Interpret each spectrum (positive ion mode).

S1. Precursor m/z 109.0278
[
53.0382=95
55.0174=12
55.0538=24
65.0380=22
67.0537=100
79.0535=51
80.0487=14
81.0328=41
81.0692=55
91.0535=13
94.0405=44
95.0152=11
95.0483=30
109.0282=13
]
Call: Ion formula probably C6H5O2+. Some main peaks are unassigned, so the spectrum may be mixed. Retention time: 351 s.

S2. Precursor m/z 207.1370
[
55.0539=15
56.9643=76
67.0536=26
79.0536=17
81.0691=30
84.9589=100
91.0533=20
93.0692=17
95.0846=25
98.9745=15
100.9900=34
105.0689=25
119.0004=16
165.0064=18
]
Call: Ion formula probably C13H19O2+. Retention time: 361 s.

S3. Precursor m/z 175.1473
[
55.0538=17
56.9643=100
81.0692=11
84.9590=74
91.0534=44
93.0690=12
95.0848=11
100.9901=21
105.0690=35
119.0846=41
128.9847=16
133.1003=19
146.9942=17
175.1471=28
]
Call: The ion is C13H19+. Retention time: 362 s.

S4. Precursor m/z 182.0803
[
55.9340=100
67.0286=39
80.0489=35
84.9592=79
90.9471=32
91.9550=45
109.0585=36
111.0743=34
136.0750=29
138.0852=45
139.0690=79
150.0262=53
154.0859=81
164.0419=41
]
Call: Losses from the precursor: CO to 154.0859, CH2O2 to 136.0750. Small ions: 136.0750 C8H10NO+, 80.0489 C5H6N+. Commonly read as 136.0750 (tyrosine immonium), though other structures fit. Retention time: 362 s.

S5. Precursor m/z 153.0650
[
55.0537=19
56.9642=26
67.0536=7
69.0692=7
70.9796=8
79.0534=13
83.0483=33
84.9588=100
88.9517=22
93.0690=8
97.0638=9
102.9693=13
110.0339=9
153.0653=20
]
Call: Ion formula probably C7H9N2O2+. The call may need more than this one scan. Some main peaks are unassigned, so the spectrum may be mixed. Retention time: 363 s.

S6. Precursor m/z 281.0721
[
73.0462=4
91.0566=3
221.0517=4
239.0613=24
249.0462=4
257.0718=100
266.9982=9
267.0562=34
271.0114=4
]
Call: Losses from the precursor: C2H2O to 239.0613. Ranked ion formulas (unconfirmed): C16H13N2OS+ 0.17. Retention time: 365 s.

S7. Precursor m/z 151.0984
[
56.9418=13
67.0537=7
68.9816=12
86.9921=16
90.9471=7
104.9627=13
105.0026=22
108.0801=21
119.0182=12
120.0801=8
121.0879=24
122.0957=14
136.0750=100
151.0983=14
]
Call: Losses from the precursor: CH2O to 121.0879. Small ions: 136.0750 C8H10NO+, 122.0957 C8H12N+, 120.0801 C8H10N+, 108.0801 C7H10N+. Commonly read as 136.0750 (tyrosine immonium), though other structures fit. Retention time: 372 s.

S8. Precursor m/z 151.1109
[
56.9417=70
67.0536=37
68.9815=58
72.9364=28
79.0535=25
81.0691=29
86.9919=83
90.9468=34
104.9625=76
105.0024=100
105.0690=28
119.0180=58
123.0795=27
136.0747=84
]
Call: Ion formula probably C10H15O+. Some main peaks are unassigned, so the spectrum may be mixed. Retention time: 376 s.

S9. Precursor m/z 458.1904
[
72.0800=27 "C4H10N+"
211.0852=22 "C13H11N2O+"
225.1013=4
282.1587=100 "C17H20N3O+"
282.1951=3
458.1905=21 "C23H28N3O7+ (precursor)"
]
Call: Likely formula C23H27N3O7 ([M+H]+, ion C23H28N3O7+). Retention time: 377 s.
Candidates for C23H27N3O7 [M+H]+, with the chance of each: CN1CCN2c3ncc(OC4OC(C(=O)O)C(O)C(O)C4O)cc3Cc3ccccc3C2C1, p=0.46; not listed, p=0.54

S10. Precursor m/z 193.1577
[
55.0538=35 "C4H7+"
56.9643=100
57.0694=14 "C4H9+"
67.0536=41 "C5H7+"
79.0535=39 "C6H7+"
81.0691=64 "C6H9+"
84.9589=31
91.0534=38 "C7H7+"
93.0690=16 "C7H9+"
95.0484=18 "C6H7O+ (loss of C7H14)"
95.0847=30 "C7H11+ (loss of C6H10O)"
105.0690=25 "C8H9+ (loss of C5H12O)"
109.0639=36 "C7H9O+ (loss of C6H12)"
119.0846=17 "C9H11+ (loss of C4H10O)"
]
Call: The ion is C13H21O+. Retention time: 379 s.

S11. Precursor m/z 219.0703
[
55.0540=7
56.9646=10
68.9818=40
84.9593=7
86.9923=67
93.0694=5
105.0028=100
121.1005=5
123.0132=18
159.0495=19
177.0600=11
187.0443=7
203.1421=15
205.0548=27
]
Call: Losses from the precursor: C2H2O to 177.0600, C2H4O2 to 159.0495. Small ions: 55.0540 C4H7+. Retention time: 380 s.

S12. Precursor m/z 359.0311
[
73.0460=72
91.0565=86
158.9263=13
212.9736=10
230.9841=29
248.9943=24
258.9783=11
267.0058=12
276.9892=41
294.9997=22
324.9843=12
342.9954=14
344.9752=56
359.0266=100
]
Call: Losses from the precursor: C6H10O4 to 212.9736. Retention time: 381 s.

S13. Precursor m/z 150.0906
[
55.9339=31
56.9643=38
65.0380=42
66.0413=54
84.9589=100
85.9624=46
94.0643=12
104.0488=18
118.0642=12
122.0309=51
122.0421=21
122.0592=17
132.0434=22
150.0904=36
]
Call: Ion formula probably C9H12NO+. Some main peaks are unassigned, so the spectrum may be mixed. Retention time: 384 s.

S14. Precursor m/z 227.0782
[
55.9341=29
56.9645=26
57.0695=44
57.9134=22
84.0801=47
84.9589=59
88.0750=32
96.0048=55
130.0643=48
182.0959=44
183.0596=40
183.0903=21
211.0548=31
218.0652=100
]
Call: The ion is C11H12N2NaO2+. Some main peaks are unassigned, so the spectrum may be mixed. Retention time: 392 s.

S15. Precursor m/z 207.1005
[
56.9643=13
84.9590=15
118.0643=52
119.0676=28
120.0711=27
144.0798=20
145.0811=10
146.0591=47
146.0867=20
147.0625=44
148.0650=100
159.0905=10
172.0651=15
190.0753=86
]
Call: Ion formula probably C12H15O3+. This ion alone may not settle the call. Some main peaks are unassigned, so the spectrum may be mixed. Retention time: 395 s.

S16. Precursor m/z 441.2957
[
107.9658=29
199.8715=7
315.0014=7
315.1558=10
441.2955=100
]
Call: Ion formula probably C26H42NaO4+. Retention time: 398 s.

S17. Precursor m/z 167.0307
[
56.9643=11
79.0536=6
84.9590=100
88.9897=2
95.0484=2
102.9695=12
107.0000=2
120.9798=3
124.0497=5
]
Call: Ion formula probably C6H8NaO4+. Some main peaks are unassigned, so the spectrum may be mixed. Retention time: 402 s.

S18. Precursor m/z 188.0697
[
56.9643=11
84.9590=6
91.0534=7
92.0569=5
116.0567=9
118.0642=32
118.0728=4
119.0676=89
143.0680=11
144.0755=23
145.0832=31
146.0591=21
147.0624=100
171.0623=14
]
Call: The ion is C11H10NO2+. Some main peaks are unassigned, so the spectrum may be mixed. Retention time: 406 s.

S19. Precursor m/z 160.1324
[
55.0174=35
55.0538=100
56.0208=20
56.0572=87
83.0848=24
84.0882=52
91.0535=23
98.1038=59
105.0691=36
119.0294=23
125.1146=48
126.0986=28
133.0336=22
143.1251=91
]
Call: The ion is C8H18NO2+. Some main peaks are unassigned, so the spectrum may be mixed. Retention time: 409 s.

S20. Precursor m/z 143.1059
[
55.0174=43 "C3H3O+ (loss of C5H12O)"
55.0538=100 "C4H7+ (loss of C4H8O2)"
56.0572=17
56.9643=29
59.0487=9 "C3H7O+ (loss of C5H8O)"
69.0329=86 "C4H5O+ (loss of C4H10O)"
83.0484=10 "C5H7O+ (loss of C3H8O)"
83.0849=38 "C6H11+ (loss of C2H4O2)"
97.0276=19
115.0535=14
125.0224=24
125.1148=8
128.0612=32
128.9851=9
]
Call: Likely formula C8H14O2 ([M+H]+, ion C8H15O2+). Retention time: 411 s.

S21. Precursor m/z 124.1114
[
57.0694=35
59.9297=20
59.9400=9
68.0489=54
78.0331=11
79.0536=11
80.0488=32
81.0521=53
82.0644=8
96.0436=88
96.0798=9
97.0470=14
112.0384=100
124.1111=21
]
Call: Ion formula probably C8H14N+. Possibly formed in the source. Retention time: 411 s.

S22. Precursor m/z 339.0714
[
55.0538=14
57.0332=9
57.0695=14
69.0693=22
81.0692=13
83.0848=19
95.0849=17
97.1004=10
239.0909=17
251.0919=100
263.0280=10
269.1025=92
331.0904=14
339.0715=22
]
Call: Small ions: 97.1004 C7H13+, 95.0849 C7H11+, 83.0848 C6H11+, 81.0692 C6H9+, 69.0693 C5H9+, 57.0695 C4H9+, 57.0332 C3H5O+, 55.0538 C4H7+. Retention time: 434 s.

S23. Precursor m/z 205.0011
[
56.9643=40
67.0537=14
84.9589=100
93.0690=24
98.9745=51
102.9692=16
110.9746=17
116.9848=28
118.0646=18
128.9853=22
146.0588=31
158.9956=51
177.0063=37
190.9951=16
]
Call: Likely calcium adduct ion: CaC5H9O6+. Retention time: 460 s.

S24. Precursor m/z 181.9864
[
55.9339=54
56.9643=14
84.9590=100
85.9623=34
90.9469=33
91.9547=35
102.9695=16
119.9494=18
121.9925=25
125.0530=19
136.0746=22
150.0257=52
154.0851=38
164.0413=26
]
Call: Unknown. Retention time: 460 s.

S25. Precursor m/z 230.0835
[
84.9591=3
120.0801=5 "C8H10N+"
121.0878=12 "C8H11N+•"
122.0954=4 "C8H12N+"
136.0749=92 "C8H10NO+ (loss of C2H6O2S)"
150.0906=8 "C9H12NO+ (loss of CH4O2S)"
151.0983=100 "C9H13NO+•"
166.0858=4
168.1011=5 "C9H14NO2+ (loss of CH2OS)"
230.0838=23 "C10H16NO3S+ (precursor)"
]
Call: [M+H]+ of C10H15NO3S; best candidate, uncertain: 4-methoxy-3,5-dimethyl-2-(methylsulfonylmethyl)pyridine, COc1c(C)cnc(CS(C)(=O)=O)c1C. Retention time: 467 s.
Candidates for C10H15NO3S [M+H]+, with the chance of each: 4-methoxy-3,5-dimethyl-2-(methylsulfonylmethyl)pyridine, COc1c(C)cnc(CS(C)(=O)=O)c1C, p=0.67; not listed, p=0.33

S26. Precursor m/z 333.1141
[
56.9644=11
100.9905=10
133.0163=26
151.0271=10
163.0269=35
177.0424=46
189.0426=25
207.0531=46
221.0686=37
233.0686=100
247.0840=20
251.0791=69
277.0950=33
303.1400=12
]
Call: Likely calcium adduct ion: CaC12H25N2O4S+. Retention time: 470 s.

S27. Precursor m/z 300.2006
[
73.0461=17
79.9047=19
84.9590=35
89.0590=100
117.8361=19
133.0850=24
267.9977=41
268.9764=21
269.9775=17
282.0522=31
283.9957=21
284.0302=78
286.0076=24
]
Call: [M+NH4]+ of C12H26O7; best candidate, uncertain: Hexaethylene glycol, OCCOCCOCCOCCOCCOCCO. Retention time: 471 s.

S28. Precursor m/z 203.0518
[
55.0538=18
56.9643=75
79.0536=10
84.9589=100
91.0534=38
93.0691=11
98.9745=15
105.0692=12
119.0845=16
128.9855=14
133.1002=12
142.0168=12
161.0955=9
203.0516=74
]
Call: Ion formula probably C6H12NaO6+. The call may need more than this one scan. Some main peaks are unassigned, so the spectrum may be mixed. Retention time: 475 s.

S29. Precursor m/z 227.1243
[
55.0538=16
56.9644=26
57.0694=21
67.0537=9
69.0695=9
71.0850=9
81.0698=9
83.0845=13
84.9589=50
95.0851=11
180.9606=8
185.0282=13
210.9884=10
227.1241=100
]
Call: Likely formula C10H20O4 ([M+Na]+, ion C10H20NaO4+). Retention time: 479 s.

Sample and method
Species: Homo sapiens
MS platform: Orbitrap Fusion Lumos
This injection: material: plasma (NIST RM 8231 suite); group: suite 1 material A; method: C18 HSS T3, positive mode; extract: cold ethanol protein precipitation
Dataset: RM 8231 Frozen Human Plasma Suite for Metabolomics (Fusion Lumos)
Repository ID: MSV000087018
